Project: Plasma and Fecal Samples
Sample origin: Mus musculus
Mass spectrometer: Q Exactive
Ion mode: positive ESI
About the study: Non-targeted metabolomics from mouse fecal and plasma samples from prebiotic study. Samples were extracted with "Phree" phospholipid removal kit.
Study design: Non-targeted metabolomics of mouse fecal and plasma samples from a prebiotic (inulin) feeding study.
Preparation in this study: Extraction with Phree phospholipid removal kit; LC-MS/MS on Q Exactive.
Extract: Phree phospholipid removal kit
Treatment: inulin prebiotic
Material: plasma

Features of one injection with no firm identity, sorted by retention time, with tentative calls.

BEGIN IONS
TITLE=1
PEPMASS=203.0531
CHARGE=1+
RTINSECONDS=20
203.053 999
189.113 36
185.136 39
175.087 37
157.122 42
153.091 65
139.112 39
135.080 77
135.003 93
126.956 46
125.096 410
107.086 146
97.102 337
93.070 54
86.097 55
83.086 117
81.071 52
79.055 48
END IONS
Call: Fragments with one fitting formula: 79.055 C6H7+. Formula: undetermined. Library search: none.

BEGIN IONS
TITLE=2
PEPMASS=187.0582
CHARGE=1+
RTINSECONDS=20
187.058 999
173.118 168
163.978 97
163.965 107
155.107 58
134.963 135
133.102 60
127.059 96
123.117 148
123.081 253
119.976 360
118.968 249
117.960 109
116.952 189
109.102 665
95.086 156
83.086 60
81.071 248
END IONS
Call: Likely inorganic or metal-containing ion. A better scan would help confirm this. (p = 0.78)

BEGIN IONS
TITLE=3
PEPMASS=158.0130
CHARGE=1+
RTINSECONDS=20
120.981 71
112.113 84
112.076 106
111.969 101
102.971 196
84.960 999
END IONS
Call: Likely inorganic or metal-containing ion. (p = 0.80)

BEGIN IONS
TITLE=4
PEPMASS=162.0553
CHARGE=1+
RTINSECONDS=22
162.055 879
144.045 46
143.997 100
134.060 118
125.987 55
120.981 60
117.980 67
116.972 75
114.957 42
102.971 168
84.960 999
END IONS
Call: Tentative composition C9H8NO2+. Some main peaks are unassigned, so the spectrum may be mixed.

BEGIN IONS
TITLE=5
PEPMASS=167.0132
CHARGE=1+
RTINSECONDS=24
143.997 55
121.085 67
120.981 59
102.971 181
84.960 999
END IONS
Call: Likely inorganic or metal-containing ion. (p = 0.80)

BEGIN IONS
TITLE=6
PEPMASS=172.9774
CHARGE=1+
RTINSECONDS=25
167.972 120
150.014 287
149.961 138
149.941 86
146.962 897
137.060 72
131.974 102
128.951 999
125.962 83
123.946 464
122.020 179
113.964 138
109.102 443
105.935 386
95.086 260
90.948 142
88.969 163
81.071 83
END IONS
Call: Likely inorganic or metal-containing ion. (p = 0.80)

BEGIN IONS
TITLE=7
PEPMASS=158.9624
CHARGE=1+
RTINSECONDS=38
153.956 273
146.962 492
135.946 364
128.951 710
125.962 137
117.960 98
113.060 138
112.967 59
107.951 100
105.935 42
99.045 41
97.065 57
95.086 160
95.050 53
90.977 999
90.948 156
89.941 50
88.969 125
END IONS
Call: Likely inorganic or metal-containing ion. (p = 0.80)

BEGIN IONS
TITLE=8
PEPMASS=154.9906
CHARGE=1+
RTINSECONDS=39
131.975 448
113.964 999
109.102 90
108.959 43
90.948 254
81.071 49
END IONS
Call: Likely iron adduct ion: FeC4H7N2O+. (p = 0.92)

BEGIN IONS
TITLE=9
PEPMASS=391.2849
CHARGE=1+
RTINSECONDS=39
373.275 204 C24H37O3+ (loss of H2O)
355.263 484 C24H35O2+ (loss of 2 H2O)
337.253 154 C24H33O+ (loss of 3 H2O)
319.241 46
309.984 43
309.258 274 C23H33+ (loss of CH6O4)
213.165 67 C16H21+ (loss of C8H18O4)
201.165 46 C15H21+ (loss of C9H18O4)
199.148 59 C15H19+ (loss of C9H20O4)
167.034 70 C8H7O4+
161.132 51 C12H17+
159.117 111 C12H15+
149.024 999 C8H5O3+
147.117 61 C11H15+
145.101 122 C11H13+
133.101 62 C10H13+
107.086 47 C8H11+
105.071 45 C8H9+
END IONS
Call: [M+H]+ of C24H38O4; probably 12-Ketolithocholic acid, CC(CCC(=O)O)C1CCC2C3CCC4CC(O)CCC4(C)C3CC(=O)C12C or a near isomer. (p = 0.77).
Ranked candidates for C24H38O4 [M+H]+: 0.20 12-Ketolithocholic acid, CC(CCC(=O)O)C1CCC2C3CCC4CC(O)CCC4(C)C3CC(=O)C12C; 0.12 3beta-Hydroxy-11-oxo-5beta-cholan-24-oic Acid, CC(CCC(=O)O)C1CCC2C3CCC4CC(O)CCC4(C)C3C(=O)CC12C; 0.06 3alpha,7beta-Dihydroxy-5beta-chol-22-en-24-oic Acid, CC(C=CC(=O)O)C1CCC2C3C(O)CC4CC(O)CCC4(C)C3CCC12C; 0.05 7beta-Hydroxy-12-oxo-5beta-cholan-24-oic Acid, CC(CCC(=O)O)C1CCC2C3C(O)CC4CCCCC4(C)C3CC(=O)C12C; 0.57 none of these

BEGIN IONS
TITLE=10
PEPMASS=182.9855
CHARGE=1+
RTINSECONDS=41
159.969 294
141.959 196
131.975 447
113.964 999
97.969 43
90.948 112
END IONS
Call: Likely inorganic or metal-containing ion. (p = 0.80)

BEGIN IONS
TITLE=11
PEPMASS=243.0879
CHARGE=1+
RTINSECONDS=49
243.088 999 C12H11N4O2+ (precursor)
229.144 43
218.092 14
216.077 133 C11H10N3O2+ (loss of HCN)
200.082 37 C11H10N3O+ (loss of HNCO)
198.067 23 C11H8N3O+ (loss of CH3NO)
193.122 9
175.112 8
172.087 133 C10H10N3+ (loss of C2HNO2)
165.127 19
147.117 38
123.117 7
119.085 11 C9H11+ (loss of C3N4O2)
109.065 8
105.070 15 C8H9+ (loss of C4H2N4O2)
95.086 9
95.050 8 C6H7O+ (loss of C6H4N4O)
81.071 9
END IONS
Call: Likely lumichrome, Cc1cc2nc3[nH]c(=O)[nH]c(=O)c3nc2cc1C (C12H10N4O2, [M+H]+). Class: Pteridines and derivatives. (p = 0.73).
Ranked candidates for C12H10N4O2 [M+H]+: 0.73 lumichrome, Cc1cc2nc3[nH]c(=O)[nH]c(=O)c3nc2cc1C; 0.27 none of these

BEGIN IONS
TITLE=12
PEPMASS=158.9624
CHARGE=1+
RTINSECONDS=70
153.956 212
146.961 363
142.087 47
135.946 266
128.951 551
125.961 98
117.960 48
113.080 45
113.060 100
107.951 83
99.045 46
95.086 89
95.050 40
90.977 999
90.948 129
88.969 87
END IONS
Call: Likely inorganic or metal-containing ion. (p = 0.80)

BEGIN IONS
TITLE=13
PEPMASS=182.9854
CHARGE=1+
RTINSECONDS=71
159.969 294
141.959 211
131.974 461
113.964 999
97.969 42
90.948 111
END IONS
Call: Likely inorganic or metal-containing ion. (p = 0.80)

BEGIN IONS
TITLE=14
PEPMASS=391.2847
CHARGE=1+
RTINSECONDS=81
391.285 51 C24H39O4+ (precursor)
373.274 201 C24H37O3+ (loss of H2O)
355.264 475 C24H35O2+ (loss of 2 H2O)
337.252 127 C24H33O+ (loss of 3 H2O)
319.240 63
309.972 44
309.258 262 C23H33+ (loss of CH6O4)
215.180 50 C16H23+ (loss of C8H16O4)
213.165 67 C16H21+ (loss of C8H18O4)
173.132 49 C13H17+
167.034 89 C8H7O4+
159.117 91 C12H15+
149.133 45 C11H17+
149.024 999 C8H5O3+
147.117 56 C11H15+
145.101 143 C11H13+
133.102 55 C10H13+
81.070 55 C6H9+
END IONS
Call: [M+H]+ of C24H38O4; probably 12-Ketolithocholic acid, CC(CCC(=O)O)C1CCC2C3CCC4CC(O)CCC4(C)C3CC(=O)C12C or a near isomer. (p = 0.77).
Ranked candidates for C24H38O4 [M+H]+: 0.20 12-Ketolithocholic acid, CC(CCC(=O)O)C1CCC2C3CCC4CC(O)CCC4(C)C3CC(=O)C12C; 0.12 3beta-Hydroxy-11-oxo-5beta-cholan-24-oic Acid, CC(CCC(=O)O)C1CCC2C3CCC4CC(O)CCC4(C)C3C(=O)CC12C; 0.06 3alpha,7beta-Dihydroxy-5beta-chol-22-en-24-oic Acid, CC(C=CC(=O)O)C1CCC2C3C(O)CC4CC(O)CCC4(C)C3CCC12C; 0.05 7beta-Hydroxy-12-oxo-5beta-cholan-24-oic Acid, CC(CCC(=O)O)C1CCC2C3C(O)CC4CCCCC4(C)C3CC(=O)C12C; 0.57 none of these

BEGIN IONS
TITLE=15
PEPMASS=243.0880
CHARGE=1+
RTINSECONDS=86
243.088 999 C12H11N4O2+ (precursor)
229.144 48
216.077 128 C11H10N3O2+ (loss of HCN)
200.082 29 C11H10N3O+ (loss of HNCO)
198.067 14 C11H8N3O+ (loss of CH3NO)
193.123 10
190.098 11
179.107 8
175.112 13
172.087 131 C10H10N3+ (loss of C2HNO2)
165.127 17
157.102 12
147.117 29
123.118 8
119.086 13 C9H11+ (loss of C3N4O2)
91.055 12 C7H7+ (loss of C5H4N4O2)
86.097 9
81.071 10
END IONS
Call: Likely lumichrome, Cc1cc2nc3[nH]c(=O)[nH]c(=O)c3nc2cc1C (C12H10N4O2, [M+H]+). (p = 0.73).
Ranked candidates for C12H10N4O2 [M+H]+: 0.73 lumichrome, Cc1cc2nc3[nH]c(=O)[nH]c(=O)c3nc2cc1C; 0.27 none of these

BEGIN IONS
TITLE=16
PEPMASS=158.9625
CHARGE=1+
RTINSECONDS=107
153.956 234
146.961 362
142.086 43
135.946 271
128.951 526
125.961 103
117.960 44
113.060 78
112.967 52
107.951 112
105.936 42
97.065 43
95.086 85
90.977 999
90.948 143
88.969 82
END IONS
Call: Likely inorganic or metal-containing ion. (p = 0.80)

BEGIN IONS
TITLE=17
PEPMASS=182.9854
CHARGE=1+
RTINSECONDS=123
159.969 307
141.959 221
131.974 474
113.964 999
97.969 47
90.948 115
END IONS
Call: Likely inorganic or metal-containing ion. (p = 0.80)

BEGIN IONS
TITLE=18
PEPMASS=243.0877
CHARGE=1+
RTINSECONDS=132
243.088 999 C12H11N4O2+ (precursor)
229.144 56
218.092 9
216.077 112 C11H10N3O2+ (loss of HCN)
200.082 33 C11H10N3O+ (loss of HNCO)
198.066 15 C11H8N3O+ (loss of CH3NO)
197.128 10
193.123 11
179.107 8
172.087 128 C10H10N3+ (loss of C2HNO2)
165.128 12
147.117 29
123.117 11
121.102 8
119.086 11 C9H11+ (loss of C3N4O2)
95.087 8
84.081 9
81.071 12
END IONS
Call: [M+H]+ of C12H10N4O2; best candidate, uncertain: lumichrome, Cc1cc2nc3[nH]c(=O)[nH]c(=O)c3nc2cc1C. A better scan would help confirm this. (p = 0.52).
Ranked candidates for C12H10N4O2 [M+H]+: 0.52 lumichrome, Cc1cc2nc3[nH]c(=O)[nH]c(=O)c3nc2cc1C; 0.48 none of these

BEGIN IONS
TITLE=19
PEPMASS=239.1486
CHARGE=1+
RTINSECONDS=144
239.148 75 C10H23O6+ (precursor)
221.154 48
215.994 98
177.112 56 C8H17O4+ (*CCOCCOCCOCCO)
151.097 41 C6H15O4+ (*OCCOCCOCCO)
133.086 429 C6H13O3+ (*CCOCCOCCO)
90.977 145
89.060 999 C4H9O2+ (*CCOCCO)
END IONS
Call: Likely pentaethylene glycol, OCCOCCOCCOCCOCCO (C10H22O6, [M+H]+). Class: Organooxygen compounds. (p = 0.87).
Ranked candidates for C10H22O6 [M+H]+: 0.87 pentaethylene glycol, OCCOCCOCCOCCOCCO; 0.13 none of these

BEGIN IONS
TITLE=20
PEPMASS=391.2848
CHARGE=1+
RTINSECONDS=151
373.274 165 C24H37O3+ (loss of H2O)
355.263 436 C24H35O2+ (loss of 2 H2O)
337.252 80 C24H33O+ (loss of 3 H2O)
319.242 48 C24H31+ (loss of H8O4)
309.258 226 C23H33+ (loss of CH6O4)
215.180 42 C16H23+ (loss of C8H16O4)
167.034 84 C8H7O4+
159.117 85 C12H15+
149.133 41 C11H17+
149.024 999 C8H5O3+
147.117 53 C11H15+
145.102 87 C11H13+
135.117 56 C10H15+
105.070 40 C8H9+
END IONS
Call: [M+H]+ of C24H38O4; probably 12-Ketolithocholic acid, CC(CCC(=O)O)C1CCC2C3CCC4CC(O)CCC4(C)C3CC(=O)C12C or a near isomer. (p = 0.77).
Ranked candidates for C24H38O4 [M+H]+: 0.20 12-Ketolithocholic acid, CC(CCC(=O)O)C1CCC2C3CCC4CC(O)CCC4(C)C3CC(=O)C12C; 0.12 3beta-Hydroxy-11-oxo-5beta-cholan-24-oic Acid, CC(CCC(=O)O)C1CCC2C3CCC4CC(O)CCC4(C)C3C(=O)CC12C; 0.06 3alpha,7beta-Dihydroxy-5beta-chol-22-en-24-oic Acid, CC(C=CC(=O)O)C1CCC2C3C(O)CC4CC(O)CCC4(C)C3CCC12C; 0.05 7beta-Hydroxy-12-oxo-5beta-cholan-24-oic Acid, CC(CCC(=O)O)C1CCC2C3C(O)CC4CCCCC4(C)C3CC(=O)C12C; 0.57 none of these

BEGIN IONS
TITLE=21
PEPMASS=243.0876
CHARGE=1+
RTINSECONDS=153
243.088 999 C12H11N4O2+ (precursor)
229.144 51
216.077 140 C11H10N3O2+ (loss of HCN)
202.107 9
200.082 32 C11H10N3O+ (loss of HNCO)
198.066 22 C11H8N3O+ (loss of CH3NO)
193.138 26
193.123 11
175.112 12
172.087 139 C10H10N3+ (loss of C2HNO2)
165.128 20
147.117 26
133.101 12
123.117 16
119.086 11 C9H11+ (loss of C3N4O2)
105.070 13 C8H9+ (loss of C4H2N4O2)
102.092 25
81.070 15
END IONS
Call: [M+H]+ of C12H10N4O2; best candidate, uncertain: lumichrome, Cc1cc2nc3[nH]c(=O)[nH]c(=O)c3nc2cc1C. (p = 0.54).
Ranked candidates for C12H10N4O2 [M+H]+: 0.54 lumichrome, Cc1cc2nc3[nH]c(=O)[nH]c(=O)c3nc2cc1C; 0.03 8,9-dimethyl-1H-pyrimido[5,4-c]cinnoline-2,4-dione, Cc1cc2nnc3c(=O)[nH]c(=O)[nH]c3c2cc1C; 0.43 none of these

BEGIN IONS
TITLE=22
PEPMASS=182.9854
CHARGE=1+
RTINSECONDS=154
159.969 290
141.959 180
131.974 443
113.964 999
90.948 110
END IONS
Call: Likely inorganic or metal-containing ion. (p = 0.80)

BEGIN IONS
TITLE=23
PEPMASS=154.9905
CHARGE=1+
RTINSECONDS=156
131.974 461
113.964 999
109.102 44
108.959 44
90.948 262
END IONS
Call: Likely iron adduct ion: FeC4H7N2O+. (p = 0.92)

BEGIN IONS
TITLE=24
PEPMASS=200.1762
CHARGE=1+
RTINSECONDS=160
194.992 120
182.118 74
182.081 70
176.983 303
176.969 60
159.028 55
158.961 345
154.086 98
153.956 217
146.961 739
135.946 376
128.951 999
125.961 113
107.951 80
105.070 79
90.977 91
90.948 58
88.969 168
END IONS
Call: Formula: undetermined. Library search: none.

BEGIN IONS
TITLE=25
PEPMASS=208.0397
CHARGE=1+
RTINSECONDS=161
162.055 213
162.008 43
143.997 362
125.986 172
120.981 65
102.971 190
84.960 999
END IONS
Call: Likely calcium adduct ion: CaC7H10N3O2+. (p = 0.67)
